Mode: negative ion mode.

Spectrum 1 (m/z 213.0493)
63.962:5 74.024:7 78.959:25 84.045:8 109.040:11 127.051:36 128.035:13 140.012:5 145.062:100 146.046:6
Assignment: [M-H+HCOONa]- of C5H10N2O3, probably Glutamine, NC(=O)CCC(N)C(=O)O. This ion alone may not settle the call. Estimated probability 0.80. Eluted at 0.7 min. Energy setting: 35.
Annotated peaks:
- 74.024 C2H4NO2- glycinate
- 84.045 C4H6NO- (loss of C2H4NNaO4)
- 109.040 C5H5N2O- (loss of CH5NaO4)
- 127.051 C5H7N2O2- (*C(=O)C(N)CCC(N)=O)
- 128.035 C5H6NO3- (loss of CH4NNaO2)
- 145.062 C5H9N2O3- (loss of CHNaO2)
- 146.046 C5H8NO4- (loss of CH2NNaO)

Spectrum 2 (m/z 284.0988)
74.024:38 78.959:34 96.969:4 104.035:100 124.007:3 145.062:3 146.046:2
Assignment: Best ion formula, uncertain: C9H18NO9-. Estimated probability 0.60. Eluted at 0.7 min. Energy setting: 35.
Ranked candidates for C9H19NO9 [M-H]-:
- NC(CO)C(=O)OC(O)C(O)C(O)C(O)C(O)CO (in silico): 15%
- not listed: 85%
Annotated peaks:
- 74.024 C2H4NO2-
- 104.035 C3H6NO3- (loss of C6H12O6)

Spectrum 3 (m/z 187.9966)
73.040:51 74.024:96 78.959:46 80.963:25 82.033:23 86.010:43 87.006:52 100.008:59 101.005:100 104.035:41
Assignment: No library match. No confident formula. The spectrum may be mixed. Eluted at 0.7 min. Energy setting: 35.

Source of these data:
Sample origin: Homo sapiens
Mass spectrometer: Thermo Fusion Tribrid Orbitrap
Material: colon biopsy
Treatment: none (non-IBD control)
Clinical group: non-IBD control
This injection: factor: Control; chromatography: Reversed phase; ACQUITY UPLC CSH C18 (100 x 1 mm, 1.7 um)
Dataset: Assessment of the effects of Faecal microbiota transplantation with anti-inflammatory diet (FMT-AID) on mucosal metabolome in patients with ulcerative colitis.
